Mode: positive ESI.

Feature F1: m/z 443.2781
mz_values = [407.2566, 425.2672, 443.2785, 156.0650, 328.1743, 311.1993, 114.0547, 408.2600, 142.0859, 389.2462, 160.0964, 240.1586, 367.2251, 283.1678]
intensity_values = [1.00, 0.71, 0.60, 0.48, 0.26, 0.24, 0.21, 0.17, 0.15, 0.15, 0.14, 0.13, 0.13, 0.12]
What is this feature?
Composition C27H39O5+; not identified further. A better scan would help confirm this. Confidence 0.97. Observed at 4.4 min.

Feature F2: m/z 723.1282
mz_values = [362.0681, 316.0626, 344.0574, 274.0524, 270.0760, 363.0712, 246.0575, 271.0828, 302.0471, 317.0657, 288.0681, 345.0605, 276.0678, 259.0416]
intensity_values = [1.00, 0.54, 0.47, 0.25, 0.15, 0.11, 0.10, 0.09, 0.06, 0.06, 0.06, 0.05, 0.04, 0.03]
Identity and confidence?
Possibly a dimer of the ion at 362.0681. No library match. Ranked ion formulas (unconfirmed): C33H27N2O17+ (score 0.09, explains 100%). Observed at 4.4 min.

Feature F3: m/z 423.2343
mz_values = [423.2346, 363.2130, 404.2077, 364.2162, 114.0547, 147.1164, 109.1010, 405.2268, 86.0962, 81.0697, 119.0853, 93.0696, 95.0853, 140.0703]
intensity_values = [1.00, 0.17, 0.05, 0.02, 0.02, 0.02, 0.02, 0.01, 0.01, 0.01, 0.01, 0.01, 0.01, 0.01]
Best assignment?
Peaks explained: 363.2130 C19H32NaO5+, 147.1164 C11H15+, 109.1010 C8H13+. Best ion formula, uncertain: C21H36NaO7+. Confidence 0.78. Observed at 4.4 min.

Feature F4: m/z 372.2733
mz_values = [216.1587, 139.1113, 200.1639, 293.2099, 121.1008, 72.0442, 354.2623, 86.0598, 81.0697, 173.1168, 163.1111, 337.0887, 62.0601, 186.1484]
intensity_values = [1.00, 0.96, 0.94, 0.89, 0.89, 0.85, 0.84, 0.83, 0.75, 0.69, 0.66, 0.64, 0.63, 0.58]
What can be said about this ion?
Main product ions: 293.2099 C18H29O3+, 216.1587 C11H22NO3+, 200.1639 C11H22NO2+, 139.1113 C9H15O+. Tentatively the lipid NAE 18:2;O3 (C20H37NO5, [M+H]+). Confidence 0.69. Observed at 4.4 min.

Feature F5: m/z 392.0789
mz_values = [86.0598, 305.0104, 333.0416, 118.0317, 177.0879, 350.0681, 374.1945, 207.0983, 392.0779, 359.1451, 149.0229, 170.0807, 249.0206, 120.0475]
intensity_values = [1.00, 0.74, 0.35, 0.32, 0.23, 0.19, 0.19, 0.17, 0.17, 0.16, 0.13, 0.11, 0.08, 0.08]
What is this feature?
Assigned ions: 350.0681 C16H16NO6S+, 333.0416 C16H13O6S+, 305.0104 C14H9O6S+, 149.0229 C8H5O3+, 118.0317 C4H8NOS+, 86.0598 C4H8NO+. Ion C18H18NO7S+, likely [M+H]+ of C18H17NO7S; structure open. Confidence 0.76. Observed at 4.5 min.

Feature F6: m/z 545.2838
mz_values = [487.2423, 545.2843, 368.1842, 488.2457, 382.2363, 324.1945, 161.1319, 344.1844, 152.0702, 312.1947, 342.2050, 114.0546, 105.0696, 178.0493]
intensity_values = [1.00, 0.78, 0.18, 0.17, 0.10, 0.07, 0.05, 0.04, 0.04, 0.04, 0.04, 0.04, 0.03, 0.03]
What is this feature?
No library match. Ranked ion formulas (unconfirmed): C29H41N2O8+ (score 0.87, explains 89%). If C29H41N2O8+: fragments: 487.2423 C26H35N2O7+, 368.1842 C22H26NO4+. Observed at 4.6 min.

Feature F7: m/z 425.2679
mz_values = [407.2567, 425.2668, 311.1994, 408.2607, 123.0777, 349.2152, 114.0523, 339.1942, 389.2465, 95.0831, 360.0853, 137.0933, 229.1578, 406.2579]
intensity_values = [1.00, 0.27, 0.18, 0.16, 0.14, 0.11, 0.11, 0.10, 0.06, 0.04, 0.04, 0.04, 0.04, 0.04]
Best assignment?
Best ion formula, uncertain: C27H37O4+. Confidence 0.63. Observed at 4.6 min.

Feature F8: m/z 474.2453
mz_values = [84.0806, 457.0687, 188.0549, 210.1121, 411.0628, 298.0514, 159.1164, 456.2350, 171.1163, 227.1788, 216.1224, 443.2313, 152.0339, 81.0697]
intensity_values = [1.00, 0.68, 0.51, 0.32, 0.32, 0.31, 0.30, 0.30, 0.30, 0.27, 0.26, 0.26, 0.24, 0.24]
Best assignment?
Best ion formula, uncertain: C26H36NO7+. A better scan would help confirm this. Confidence 0.55. Observed at 4.5 min.

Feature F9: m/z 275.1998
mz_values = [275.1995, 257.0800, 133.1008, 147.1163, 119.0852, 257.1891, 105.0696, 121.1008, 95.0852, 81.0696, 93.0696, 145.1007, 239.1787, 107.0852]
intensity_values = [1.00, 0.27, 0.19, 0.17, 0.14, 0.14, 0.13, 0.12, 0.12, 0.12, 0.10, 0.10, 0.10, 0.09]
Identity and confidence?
Main product ions: 147.1163 C11H15+, 133.1008 C10H13+. Composition C18H27O2+; not identified further. Confidence 1.00. Observed at 4.5 min.

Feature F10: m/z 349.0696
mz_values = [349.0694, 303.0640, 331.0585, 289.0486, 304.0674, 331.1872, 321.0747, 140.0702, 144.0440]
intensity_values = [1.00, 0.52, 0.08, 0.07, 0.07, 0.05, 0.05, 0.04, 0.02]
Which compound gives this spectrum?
Peaks explained: 331.0585 C20H11O5+, 321.0747 C19H13O5+, 303.0640 C19H11O4+. Ion C20H13O6+, likely [M+H]+ of C20H12O6; structure open. Confidence 0.86. Observed at 4.4 min.
Structure candidates for C20H12O6 [M+H]+, most likely first: O=c1ccc2c3c4c(c(O)cc3c3ccc(O)c1c3-2)C(O)C1OC1C=4O 18%; Daldinone B, O=C1C(O)c2c(O)cc3c(c2C2OC12)-c1ccc(O)c2c(O)ccc-3c12 4%; Altertoxin III, O=C1c2c(O)ccc3c2C(c2ccc(O)c4c2C3C2OC2C4=O)C2OC12 4%; O=C1c2c(O)ccc3c2C(C2OC12)C1c2c-3ccc(O)c2C(=O)C2OC21 (in silico) 4%; not listed 70%

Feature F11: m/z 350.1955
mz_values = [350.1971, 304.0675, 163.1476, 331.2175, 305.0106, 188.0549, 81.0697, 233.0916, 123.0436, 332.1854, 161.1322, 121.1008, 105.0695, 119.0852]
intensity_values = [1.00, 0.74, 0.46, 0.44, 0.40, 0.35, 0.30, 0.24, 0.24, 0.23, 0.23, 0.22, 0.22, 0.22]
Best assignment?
Fragment formulas: 332.1854 C19H26NO4+, 188.0549 C7H10NO5+, 163.1476 C12H19+, 161.1322 C12H17+, 123.0436 C7H7O2+, 81.0697 C6H9+. Best ion formula, uncertain: C19H28NO5+. Confidence 0.59. Observed at 4.5 min.

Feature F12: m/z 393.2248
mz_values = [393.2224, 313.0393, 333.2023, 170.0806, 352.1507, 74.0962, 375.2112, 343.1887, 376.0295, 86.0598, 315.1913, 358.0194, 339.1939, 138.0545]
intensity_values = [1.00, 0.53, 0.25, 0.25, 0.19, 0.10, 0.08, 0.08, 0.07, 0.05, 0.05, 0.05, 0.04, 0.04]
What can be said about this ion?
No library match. No formula scored well. By mass alone: 170.0806 C8H12NO3+, 138.0545 C7H8NO2+, 86.0598 C4H8NO+, 74.0962 C4H12N+. Observed at 4.5 min.

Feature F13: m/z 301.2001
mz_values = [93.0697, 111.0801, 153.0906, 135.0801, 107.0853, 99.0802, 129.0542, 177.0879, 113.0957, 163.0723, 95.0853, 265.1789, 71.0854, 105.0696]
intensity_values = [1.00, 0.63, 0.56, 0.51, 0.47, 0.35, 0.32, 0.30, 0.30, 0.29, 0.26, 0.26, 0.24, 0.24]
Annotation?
Ion C16H29O5+, likely [M+H]+ of C16H28O5; structure open. Confidence 0.76. Observed at 4.4 min.

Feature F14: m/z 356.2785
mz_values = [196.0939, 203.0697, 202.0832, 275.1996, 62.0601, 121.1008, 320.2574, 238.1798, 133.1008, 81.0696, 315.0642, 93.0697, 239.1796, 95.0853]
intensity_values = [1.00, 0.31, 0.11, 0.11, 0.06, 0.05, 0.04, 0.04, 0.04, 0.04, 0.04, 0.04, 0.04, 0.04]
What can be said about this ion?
Composition C20H38NO4+; not identified further. A better scan would help confirm this. Some main peaks are unassigned, so the spectrum may be mixed. Observed at 4.4 min.

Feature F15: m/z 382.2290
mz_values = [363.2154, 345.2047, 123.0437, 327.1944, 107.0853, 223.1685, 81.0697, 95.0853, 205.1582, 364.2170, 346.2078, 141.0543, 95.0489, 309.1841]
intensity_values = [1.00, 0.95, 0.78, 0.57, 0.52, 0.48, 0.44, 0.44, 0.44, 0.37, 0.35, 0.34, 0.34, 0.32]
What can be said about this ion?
Best ion formula, uncertain: C21H33O6+. The selected precursor is its M+1 isotope peak. Confidence 0.81. Observed at 4.6 min.

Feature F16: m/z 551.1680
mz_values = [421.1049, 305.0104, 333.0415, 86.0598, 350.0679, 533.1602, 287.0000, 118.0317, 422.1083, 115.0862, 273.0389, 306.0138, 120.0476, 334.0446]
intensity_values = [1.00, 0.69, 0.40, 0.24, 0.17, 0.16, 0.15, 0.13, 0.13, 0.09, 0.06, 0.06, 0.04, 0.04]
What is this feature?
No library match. Ranked ion formulas (unconfirmed): C25H31N2O10S+ (score 0.33, explains 94%). By mass alone: 115.0862 C5H11N2O+, 86.0598 C4H8NO+. Observed at 4.4 min.

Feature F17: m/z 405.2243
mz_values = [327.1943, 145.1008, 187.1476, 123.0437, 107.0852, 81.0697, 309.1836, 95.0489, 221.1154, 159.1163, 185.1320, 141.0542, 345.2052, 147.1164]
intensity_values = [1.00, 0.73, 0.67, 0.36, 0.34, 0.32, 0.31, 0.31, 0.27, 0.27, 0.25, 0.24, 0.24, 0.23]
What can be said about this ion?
Fragments: 327.1943 C21H27O3+, 187.1476 C14H19+, 145.1008 C11H13+, 123.0437 C7H7O2+, 107.0852 C8H11+, 81.0697 C6H9+. Ion C23H33O6+, likely [M+H]+ of C23H32O6; structure open. Confidence 0.88. Observed at 4.5 min.

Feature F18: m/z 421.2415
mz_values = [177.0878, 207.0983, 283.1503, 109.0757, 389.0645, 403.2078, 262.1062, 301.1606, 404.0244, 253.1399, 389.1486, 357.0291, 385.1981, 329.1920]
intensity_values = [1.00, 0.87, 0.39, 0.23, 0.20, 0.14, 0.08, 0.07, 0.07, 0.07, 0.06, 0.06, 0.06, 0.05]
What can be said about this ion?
Fragments: 207.0983 C8H11N6O+, 177.0878 C7H9N6+. [M+H]+ of C16H32N6O7, probably COCOCN(COC)c1nc(N(COC)COC)nc(N(COC)COC)n1. Confidence 0.72. Observed at 4.5 min.
Structure candidates for C16H32N6O7 [M+H]+, most likely first: COCOCN(COC)c1nc(N(COC)COC)nc(N(COC)COC)n1 72%; not listed 28%

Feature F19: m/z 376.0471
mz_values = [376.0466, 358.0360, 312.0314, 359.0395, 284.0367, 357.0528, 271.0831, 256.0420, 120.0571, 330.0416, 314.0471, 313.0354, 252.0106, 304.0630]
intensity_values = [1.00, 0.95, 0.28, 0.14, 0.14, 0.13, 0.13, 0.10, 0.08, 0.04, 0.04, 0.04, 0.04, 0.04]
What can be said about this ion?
Assigned ions: 358.0360 C17H12NO6S+, 330.0416 C16H12NO5S+, 314.0471 C16H12NO4S+, 312.0314 C16H10NO4S+, 284.0367 C15H10NO3S+, 256.0420 C14H10NO2S+. Ion C17H14NO7S+, likely [M+H]+ of C17H13NO7S; structure open. Confidence 0.79. Observed at 4.5 min.

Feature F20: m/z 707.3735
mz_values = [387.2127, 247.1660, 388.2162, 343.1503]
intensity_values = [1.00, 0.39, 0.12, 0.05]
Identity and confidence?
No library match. Ranked ion formulas (unconfirmed): C39H56NaO10+ (score 0.53, explains 93%). The first would be C39H56O10 as [M+Na]+. If C39H56NaO10+: assigned ions: 387.2127 C21H32NaO5+, 343.1503 C18H24NaO5+, 247.1660 C14H24NaO2+. Observed at 4.5 min.

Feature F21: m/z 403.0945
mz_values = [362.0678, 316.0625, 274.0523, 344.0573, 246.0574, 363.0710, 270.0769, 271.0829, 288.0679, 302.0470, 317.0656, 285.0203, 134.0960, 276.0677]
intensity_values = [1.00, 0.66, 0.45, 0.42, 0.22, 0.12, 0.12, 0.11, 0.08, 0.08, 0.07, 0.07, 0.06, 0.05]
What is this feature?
Probably not a sample metabolite as such: iron adduct ion, FeC18H23N2O5+. Confidence 0.60. Observed at 4.4 min.

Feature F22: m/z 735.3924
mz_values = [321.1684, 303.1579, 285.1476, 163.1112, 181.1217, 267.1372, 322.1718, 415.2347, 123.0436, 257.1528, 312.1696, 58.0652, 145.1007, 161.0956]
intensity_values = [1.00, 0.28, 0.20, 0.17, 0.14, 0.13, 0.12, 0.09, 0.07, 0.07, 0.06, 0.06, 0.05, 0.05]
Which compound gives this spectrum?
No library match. No formula scored well. By mass alone: 163.1112 C11H15O+, 145.1007 C11H13+, 123.0436 C7H7O2+, 58.0652 C3H8N+. Observed at 4.6 min.

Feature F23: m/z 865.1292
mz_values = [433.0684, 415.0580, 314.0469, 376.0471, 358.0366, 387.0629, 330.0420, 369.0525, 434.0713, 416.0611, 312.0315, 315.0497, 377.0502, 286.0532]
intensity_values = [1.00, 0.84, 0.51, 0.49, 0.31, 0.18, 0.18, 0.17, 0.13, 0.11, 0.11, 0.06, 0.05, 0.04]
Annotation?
Best ion formula, uncertain: C38H33N4O16S2+. Confidence 0.83. Observed at 4.5 min.

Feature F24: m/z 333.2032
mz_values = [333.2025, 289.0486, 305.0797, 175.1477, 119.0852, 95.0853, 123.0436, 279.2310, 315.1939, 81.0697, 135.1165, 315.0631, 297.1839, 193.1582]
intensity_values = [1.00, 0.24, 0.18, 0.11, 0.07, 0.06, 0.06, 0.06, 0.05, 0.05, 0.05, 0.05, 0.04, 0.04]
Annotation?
Composition C18H30NaO4+; not identified further. A better scan would help confirm this. Observed at 4.5 min.

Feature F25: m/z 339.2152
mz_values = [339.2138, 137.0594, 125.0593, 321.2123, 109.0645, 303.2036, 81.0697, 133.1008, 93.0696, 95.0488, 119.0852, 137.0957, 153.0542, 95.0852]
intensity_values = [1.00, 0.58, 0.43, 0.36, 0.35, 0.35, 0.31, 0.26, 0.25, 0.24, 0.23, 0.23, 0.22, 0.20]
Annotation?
Peaks explained: 137.0594 C8H9O2+, 125.0593 C7H9O2+, 109.0645 C7H9O+. Ion C19H31O5+, likely [M+H]+ of C19H30O5; structure open. Confidence 0.76. Observed at 4.5 min.

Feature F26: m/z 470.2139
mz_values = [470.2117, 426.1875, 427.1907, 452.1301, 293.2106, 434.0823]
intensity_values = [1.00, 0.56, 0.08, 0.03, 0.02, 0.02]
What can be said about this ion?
Ion C24H33NNaO7+, likely [M+Na]+ of C24H33NO7; structure open. Confidence 0.78. Observed at 4.4 min.

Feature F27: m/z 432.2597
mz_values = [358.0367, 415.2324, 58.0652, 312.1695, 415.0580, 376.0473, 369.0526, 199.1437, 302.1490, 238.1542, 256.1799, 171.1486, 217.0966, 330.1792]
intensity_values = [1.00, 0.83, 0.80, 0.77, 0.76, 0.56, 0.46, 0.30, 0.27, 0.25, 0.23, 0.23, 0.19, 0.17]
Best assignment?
Fragments: 415.2324 C22H31N4O4+, 312.1695 C18H22N3O2+, 199.1437 C10H19N2O2+, 58.0652 C3H8N+. Composition C22H34N5O4+; not identified further. Confidence 1.00. Observed at 4.6 min.

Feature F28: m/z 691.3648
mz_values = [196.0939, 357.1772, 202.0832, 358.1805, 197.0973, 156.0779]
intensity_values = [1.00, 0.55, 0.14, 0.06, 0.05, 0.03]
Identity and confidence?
Assigned ions: 357.1772 C18H26N2NaO4+, 202.0832 C10H13NNaO2+, 196.0939 C8H15NNaO3+. Best ion formula, uncertain: C36H52N4NaO8+. Confidence 0.67. Observed at 4.4 min.

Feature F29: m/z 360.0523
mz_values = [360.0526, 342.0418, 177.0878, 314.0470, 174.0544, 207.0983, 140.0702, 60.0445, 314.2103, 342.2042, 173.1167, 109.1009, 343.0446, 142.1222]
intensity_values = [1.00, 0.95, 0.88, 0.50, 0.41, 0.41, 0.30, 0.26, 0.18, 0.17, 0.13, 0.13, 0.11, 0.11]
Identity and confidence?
Main product ions: 342.0418 C17H12NO5S+, 314.0470 C16H12NO4S+, 174.0544 C10H8NO2+, 60.0445 C2H6NO+. Ion C17H14NO6S+, likely [M+H]+ of C17H13NO6S; structure open. Observed at 4.5 min.

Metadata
Organism: Alternaria
Instrument: Q Exactive
Run details: extract: ethyl acetate; material: fungal culture extract; time: 3 weeks; method: C18 reverse phase, positive ESI, Q Exactive
Project: Chemical and Genetic Fungal Diversity
Keywords: LCMS, ALTERNARIA
MassIVE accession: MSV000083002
